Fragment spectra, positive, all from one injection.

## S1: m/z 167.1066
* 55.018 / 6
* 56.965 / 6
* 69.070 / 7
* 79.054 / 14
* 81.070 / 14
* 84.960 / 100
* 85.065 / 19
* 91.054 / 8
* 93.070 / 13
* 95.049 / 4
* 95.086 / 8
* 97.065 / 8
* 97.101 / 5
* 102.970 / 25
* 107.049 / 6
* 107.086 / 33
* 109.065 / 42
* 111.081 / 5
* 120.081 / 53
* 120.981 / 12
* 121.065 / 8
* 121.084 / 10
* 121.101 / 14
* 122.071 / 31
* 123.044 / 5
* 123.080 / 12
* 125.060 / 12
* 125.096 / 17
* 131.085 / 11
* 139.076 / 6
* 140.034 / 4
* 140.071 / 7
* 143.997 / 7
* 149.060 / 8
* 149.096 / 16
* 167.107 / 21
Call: Mass differences fit H2O to 149.096, C2H2O to 125.096, C3H6 to 125.060, C2H4O2 to 107.086. By mass alone: 120.081 C8H10N+, 107.086 C8H11+, 97.101 C7H13+, 95.086 C7H11+, 93.070 C7H9+, 91.054 C7H7+, 81.070 C6H9+, 79.054 C6H7+, 69.070 C5H9+, 55.018 C3H3O+. It comes off at 0.7 min.

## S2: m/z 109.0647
* 53.039 / 6 "C4H5+"
* 55.055 / 3
* 56.965 / 6
* 65.039 / 6 "C5H5+"
* 67.055 / 32 "C5H7+"
* 69.034 / 2
* 77.999 / 5
* 79.018 / 3
* 79.054 / 81 "C6H7+"
* 80.050 / 3
* 80.058 / 3
* 81.034 / 16 "C5H5O+"
* 81.070 / 95 "C6H9+"
* 82.073 / 2
* 86.006 / 11
* 87.004 / 100
* 88.023 / 3
* 90.948 / 2
* 91.054 / 5 "C7H7+"
* 92.049 / 2
* 94.041 / 4
* 95.049 / 3
* 96.009 / 13
* 109.065 / 96 "precursor"
Call: Composition C7H9O+; not identified further. It comes off at 0.7 min.

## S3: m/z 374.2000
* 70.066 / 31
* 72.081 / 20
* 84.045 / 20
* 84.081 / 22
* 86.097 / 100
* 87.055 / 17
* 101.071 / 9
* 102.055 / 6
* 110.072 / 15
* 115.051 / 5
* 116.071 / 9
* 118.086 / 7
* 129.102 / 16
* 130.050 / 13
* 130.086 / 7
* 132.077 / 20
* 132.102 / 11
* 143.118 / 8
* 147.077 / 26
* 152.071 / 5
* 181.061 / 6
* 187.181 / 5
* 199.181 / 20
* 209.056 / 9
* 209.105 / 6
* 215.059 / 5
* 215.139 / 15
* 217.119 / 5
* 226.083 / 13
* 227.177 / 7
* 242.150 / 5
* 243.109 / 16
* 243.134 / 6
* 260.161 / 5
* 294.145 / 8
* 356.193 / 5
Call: By mass alone: 130.050 C5H8NO3+, 118.086 C5H12NO2+, 116.071 C5H10NO2+, 102.055 C4H8NO2+, 101.071 C4H9N2O+, 87.055 C3H7N2O+, 86.097 C5H12N+, 84.081 C5H10N+, 84.045 C4H6NO+, 72.081 C4H10N+, 70.066 C4H8N+. It comes off at 0.7 min.

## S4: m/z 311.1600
* 55.055 / 10 "C4H7+"
* 56.050 / 10 "C3H6N+"
* 69.070 / 9 "C5H9+"
* 70.066 / 61 "C4H8N+"
* 72.081 / 19 "C4H10N+"
* 74.060 / 11 "C3H8NO+"
* 84.044 / 12 "C4H6NO+"
* 84.081 / 38 "C5H10N+"
* 85.065 / 8 "C5H9O+"
* 86.097 / 23 "C5H12N+"
* 101.060 / 29 "C5H9O2+"
* 110.071 / 19
* 111.055 / 14 "C5H7N2O+"
* 112.076 / 12 "C6H10NO+"
* 116.071 / 20 "C5H10NO2+"
* 118.086 / 19 "C5H12NO2+"
* 120.081 / 30 "C8H10N+"
* 129.102 / 18 "C6H13N2O+"
* 130.086 / 10 "C6H12NO2+"
* 136.076 / 15 "C8H10NO+"
* 156.077 / 11
* 162.055 / 10 "C9H8NO2+"
* 166.086 / 9 "C9H12NO2+"
* 180.090 / 20 "C9H12N2O2+•"
* 180.101 / 22 "C10H14NO2+"
* 195.065 / 9 "C10H11O4+"
* 200.071 / 30 "C12H10NO2+"
* 207.113 / 12 "C11H15N2O2+"
* 211.108 / 29 "C10H15N2O3+"
* 218.082 / 28 "C12H12NO3+"
* 219.084 / 9
* 236.140 / 24 "C14H20O3+•"
* 280.154 / 9
* 293.152 / 10
* 294.171 / 9
* 311.161 / 100 "precursor"
Call: Tentative composition C15H23N2O5+. It comes off at 0.7 min.

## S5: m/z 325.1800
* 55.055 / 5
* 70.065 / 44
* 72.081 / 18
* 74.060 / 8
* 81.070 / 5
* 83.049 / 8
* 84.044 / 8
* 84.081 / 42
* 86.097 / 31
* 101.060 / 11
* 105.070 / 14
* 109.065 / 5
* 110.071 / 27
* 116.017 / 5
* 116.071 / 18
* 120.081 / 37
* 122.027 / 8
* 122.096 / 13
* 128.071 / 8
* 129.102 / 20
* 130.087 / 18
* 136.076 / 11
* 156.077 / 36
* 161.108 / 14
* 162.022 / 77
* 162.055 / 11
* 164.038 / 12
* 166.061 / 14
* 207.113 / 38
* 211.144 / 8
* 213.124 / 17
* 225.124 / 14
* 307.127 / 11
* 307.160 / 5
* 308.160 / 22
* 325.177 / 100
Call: By mass alone: 161.108 C10H13N2+, 130.087 C6H12NO2+, 122.096 C8H12N+, 120.081 C8H10N+, 116.071 C5H10NO2+, 105.070 C8H9+, 86.097 C5H12N+, 84.081 C5H10N+, 84.044 C4H6NO+, 81.070 C6H9+, 74.060 C3H8NO+, 72.081 C4H10N+, 70.065 C4H8N+, 55.055 C4H7+. It comes off at 0.8 min.

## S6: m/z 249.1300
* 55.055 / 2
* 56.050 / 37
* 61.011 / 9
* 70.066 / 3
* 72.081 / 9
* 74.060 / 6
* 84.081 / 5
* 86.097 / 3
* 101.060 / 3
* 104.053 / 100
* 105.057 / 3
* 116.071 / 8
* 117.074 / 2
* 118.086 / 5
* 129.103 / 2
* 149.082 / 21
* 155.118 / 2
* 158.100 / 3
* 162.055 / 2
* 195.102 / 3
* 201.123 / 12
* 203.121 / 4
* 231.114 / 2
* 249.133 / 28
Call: No annotation. It comes off at 0.8 min.

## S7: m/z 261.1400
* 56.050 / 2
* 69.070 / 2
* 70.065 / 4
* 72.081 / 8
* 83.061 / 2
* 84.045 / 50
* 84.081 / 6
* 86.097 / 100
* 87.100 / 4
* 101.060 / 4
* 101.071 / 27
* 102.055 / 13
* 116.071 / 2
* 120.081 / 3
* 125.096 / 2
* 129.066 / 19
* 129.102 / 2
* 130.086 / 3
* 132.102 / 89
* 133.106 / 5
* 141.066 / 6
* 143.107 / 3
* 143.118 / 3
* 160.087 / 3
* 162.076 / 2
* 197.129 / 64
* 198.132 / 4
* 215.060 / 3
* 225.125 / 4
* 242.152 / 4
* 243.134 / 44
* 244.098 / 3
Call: By mass alone: 102.055 C4H8NO2+, 101.071 C4H9N2O+, 86.097 C5H12N+, 84.081 C5H10N+, 84.045 C4H6NO+, 72.081 C4H10N+. It comes off at 0.8 min.

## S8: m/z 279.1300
* 55.055 / 2
* 56.050 / 4 "C3H6N+"
* 70.066 / 23 "C4H8N+"
* 72.081 / 6 "C4H10N+"
* 74.060 / 9 "C3H8NO+"
* 84.081 / 7 "C5H10N+"
* 86.097 / 9 "C5H12N+"
* 87.055 / 3
* 91.054 / 5 "C7H7+"
* 101.060 / 3
* 114.055 / 4 "C5H8NO2+"
* 116.071 / 100 "C5H10NO2+"
* 119.049 / 5 "C8H7O+"
* 120.081 / 5 "C8H10N+"
* 121.065 / 3
* 123.044 / 4
* 129.102 / 3
* 130.086 / 2
* 136.076 / 92 "C8H10NO+"
* 137.079 / 3
* 141.102 / 5 "C7H13N2O+"
* 147.044 / 4
* 149.023 / 3
* 166.087 / 2
* 169.134 / 4 "C9H17N2O+"
* 175.086 / 4
* 180.101 / 3
* 187.108 / 3
* 190.123 / 3
* 200.071 / 8
* 215.139 / 14 "C10H19N2O3+"
* 221.093 / 3
* 233.131 / 4
* 246.076 / 3
* 261.123 / 5
* 262.107 / 4
Call: Tentative composition C12H20N2NaO4+. This ion alone may not settle the call. It comes off at 0.8 min.

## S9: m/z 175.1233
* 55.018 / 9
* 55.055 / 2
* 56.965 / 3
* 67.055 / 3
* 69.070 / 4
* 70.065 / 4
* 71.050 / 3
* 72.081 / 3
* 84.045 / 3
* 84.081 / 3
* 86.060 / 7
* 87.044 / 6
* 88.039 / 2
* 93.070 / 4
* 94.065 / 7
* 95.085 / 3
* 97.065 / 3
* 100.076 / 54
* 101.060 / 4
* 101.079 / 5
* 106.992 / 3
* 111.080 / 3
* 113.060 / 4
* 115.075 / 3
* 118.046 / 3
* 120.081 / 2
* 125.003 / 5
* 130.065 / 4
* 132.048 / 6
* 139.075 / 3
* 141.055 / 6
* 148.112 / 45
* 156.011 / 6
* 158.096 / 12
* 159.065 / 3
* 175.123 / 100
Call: Composition C11H15N2+; not identified further. A better scan would help confirm this. It comes off at 0.8 min.

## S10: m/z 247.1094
* 56.050 / 25 "C3H6N+"
* 61.011 / 7 "C2H5S+"
* 70.029 / 2
* 70.065 / 16 "C4H8N+"
* 72.081 / 6 "C4H10N+"
* 84.081 / 5 "C5H10N+"
* 86.097 / 26 "C5H12N+"
* 87.056 / 5 "C3H7N2O+"
* 88.040 / 3
* 98.984 / 7
* 104.053 / 66 "C4H10NS+"
* 115.050 / 2
* 116.071 / 100 "C5H10NO2+"
* 118.086 / 3
* 120.081 / 3
* 129.102 / 2
* 132.102 / 14 "C6H14NO2+"
* 141.102 / 3
* 144.081 / 12 "C10H10N+"
* 158.060 / 2
* 162.055 / 9
* 166.087 / 3
* 173.021 / 2
* 182.064 / 12 "C9H12NOS+"
* 182.081 / 4 "C9H12NO3+"
* 187.109 / 2
* 189.123 / 2
* 199.108 / 8 "C9H15N2O3+"
* 201.103 / 5
* 201.124 / 8 "C9H17N2O3+"
* 210.059 / 8
* 212.091 / 3
* 219.112 / 2
* 228.069 / 21
* 229.073 / 5
* 247.110 / 21 "precursor"
Call: Likely Methionylproline, CSCCC(N)C(=O)N1CCCC1C(=O)O or a close isomer (C10H18N2O3S, [M+H]+). Class: Carboxylic acids and derivatives. It comes off at 0.8 min.
Ranked candidates for C10H18N2O3S [M+H]+: Methionylproline, CSCCC(N)C(=O)N1CCCC1C(=O)O: 74%; something else: 26%

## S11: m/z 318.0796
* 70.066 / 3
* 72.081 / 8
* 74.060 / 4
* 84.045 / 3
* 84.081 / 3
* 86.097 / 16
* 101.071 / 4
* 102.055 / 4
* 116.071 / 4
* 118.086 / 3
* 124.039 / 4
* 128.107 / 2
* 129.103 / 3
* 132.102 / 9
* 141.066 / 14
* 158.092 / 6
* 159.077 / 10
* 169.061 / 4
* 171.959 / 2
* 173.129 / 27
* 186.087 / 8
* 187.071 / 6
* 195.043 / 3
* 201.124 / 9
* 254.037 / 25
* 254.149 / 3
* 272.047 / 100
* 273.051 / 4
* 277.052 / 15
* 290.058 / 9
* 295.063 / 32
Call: By mass alone: 86.097 C5H12N+, 72.081 C4H10N+. It comes off at 0.8 min.

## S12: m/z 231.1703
* 69.070 / 3
* 72.081 / 38 "C4H10N+"
* 86.097 / 100 "C5H12N+"
* 87.100 / 3
* 118.086 / 2
* 132.102 / 3
* 166.123 / 9 "C10H16NO+"
* 167.126 / 2
* 184.133 / 25 "C10H18NO2+"
* 185.137 / 6
* 185.164 / 3
* 194.118 / 2
* 231.171 / 5 "precursor"
Call: [M+H]+ of C11H22N2O3; a weak lead is H-Ile-Val-OH, CCC(C)C(N)C(=O)NC(C(=O)O)C(C)C or something close to it. Class: Carboxylic acids and derivatives. It comes off at 0.8 min.
Ranked candidates for C11H22N2O3 [M+H]+: H-Ile-Val-OH, CCC(C)C(N)C(=O)NC(C(=O)O)C(C)C: 50%; Leucylvaline, CC(C)CC(N)C(=O)NC(C(=O)O)C(C)C: 6%; something else: 44%

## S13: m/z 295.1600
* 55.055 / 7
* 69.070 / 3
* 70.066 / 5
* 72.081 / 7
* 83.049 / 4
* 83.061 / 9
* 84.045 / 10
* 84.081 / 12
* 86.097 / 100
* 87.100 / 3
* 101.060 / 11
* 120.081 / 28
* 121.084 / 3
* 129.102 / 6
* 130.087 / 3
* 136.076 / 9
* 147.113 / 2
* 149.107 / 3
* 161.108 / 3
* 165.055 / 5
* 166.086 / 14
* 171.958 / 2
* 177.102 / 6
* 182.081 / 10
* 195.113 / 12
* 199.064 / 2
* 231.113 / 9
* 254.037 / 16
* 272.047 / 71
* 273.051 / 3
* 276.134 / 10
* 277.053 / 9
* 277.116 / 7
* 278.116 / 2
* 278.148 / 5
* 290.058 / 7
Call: By mass alone: 120.081 C8H10N+, 86.097 C5H12N+, 84.081 C5H10N+, 84.045 C4H6NO+, 83.061 C4H7N2+, 72.081 C4H10N+, 55.055 C4H7+. It comes off at 0.9 min.

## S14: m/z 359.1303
* 55.055 / 7 "C4H7+"
* 72.081 / 7 "C4H10N+"
* 83.086 / 100 "C6H11+"
* 84.081 / 27 "C5H10N+"
* 86.097 / 20 "C5H12N+"
* 101.107 / 3
* 129.102 / 42 "C6H13N2O+"
* 133.061 / 3
* 180.069 / 3
* 185.165 / 3
* 197.165 / 3
* 199.181 / 5
* 227.176 / 2
* 242.186 / 3
Call: Tentative composition C15H20N4NaO5+. This ion alone may not settle the call. It comes off at 0.9 min.

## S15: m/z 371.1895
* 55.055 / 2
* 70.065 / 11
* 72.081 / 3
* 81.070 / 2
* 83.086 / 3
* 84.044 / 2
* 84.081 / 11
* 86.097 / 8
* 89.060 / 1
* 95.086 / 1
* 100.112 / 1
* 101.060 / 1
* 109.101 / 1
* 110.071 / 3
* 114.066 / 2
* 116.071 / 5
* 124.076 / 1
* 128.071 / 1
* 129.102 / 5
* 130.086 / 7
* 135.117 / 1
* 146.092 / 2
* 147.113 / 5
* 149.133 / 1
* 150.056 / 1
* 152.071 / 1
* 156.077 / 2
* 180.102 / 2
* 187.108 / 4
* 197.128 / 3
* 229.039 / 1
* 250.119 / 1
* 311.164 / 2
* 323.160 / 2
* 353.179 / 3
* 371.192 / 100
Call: Mass differences fit H2O to 353.179. By mass alone: 149.133 C11H17+, 124.076 C7H10NO+, 116.071 C5H10NO2+, 109.101 C8H13+, 100.112 C6H14N+, 95.086 C7H11+, 89.060 C4H9O2+, 86.097 C5H12N+, 84.081 C5H10N+, 84.044 C4H6NO+, 83.086 C6H11+, 81.070 C6H9+, 72.081 C4H10N+, 70.065 C4H8N+, 55.055 C4H7+. It comes off at 0.9 min.

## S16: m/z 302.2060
* 55.055 / 2
* 62.061 / 4 "C2H8NO+"
* 69.070 / 2
* 70.065 / 7 "C4H8N+"
* 72.081 / 56 "C4H10N+"
* 81.070 / 4 "C6H9+"
* 84.081 / 7 "C5H10N+"
* 86.097 / 100 "C5H12N+"
* 87.100 / 2
* 101.060 / 2
* 102.091 / 64 "C5H12NO+"
* 114.066 / 3
* 116.071 / 12 "C5H10NO2+"
* 123.117 / 16 "C9H15+"
* 126.091 / 2
* 128.107 / 4 "C7H14NO+"
* 129.102 / 4
* 130.086 / 3
* 144.102 / 9 "C7H14NO2+"
* 147.113 / 3
* 151.039 / 2
* 159.113 / 5 "C7H15N2O2+"
* 166.087 / 2
* 184.097 / 6 "C9H14NO3+"
* 185.165 / 67 "C10H21N2O+"
* 186.168 / 2
* 189.124 / 8 "C8H17N2O3+"
* 199.180 / 4
* 203.139 / 7 "C9H19N2O3+"
* 213.160 / 24 "C11H21N2O2+"
* 256.099 / 2
* 274.044 / 4
* 279.085 / 2
Call: [M+H]+ of C14H27N3O4; a weak lead is Ile-Val-Ala, CCC(C)C(N)C(=O)NC(C(=O)NC(C)C(=O)O)C(C)C or something close to it. It comes off at 0.9 min.
Ranked candidates for C14H27N3O4 [M+H]+: Ile-Val-Ala, CCC(C)C(N)C(=O)NC(C(=O)NC(C)C(=O)O)C(C)C: 23%; Val-Ile-Ala, CCC(C)C(NC(=O)C(N)C(C)C)C(=O)NC(C)C(=O)O: 4%; Leu-Val-Ala, CC(C)CC(N)C(=O)NC(C(=O)NC(C)C(=O)O)C(C)C: 3%; something else: 70%

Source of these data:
Source: Homo sapiens
Mass spectrometer: Q Exactive
Preparation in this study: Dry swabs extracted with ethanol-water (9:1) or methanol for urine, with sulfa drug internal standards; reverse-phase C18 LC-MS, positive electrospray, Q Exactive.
Method: C18 positive ESI, Q Exactive
Material: feces
Extract: ethanol-water (9:1)
Clinical group: healthy
Data set: Amerindians UrbanizationGradient
Accession: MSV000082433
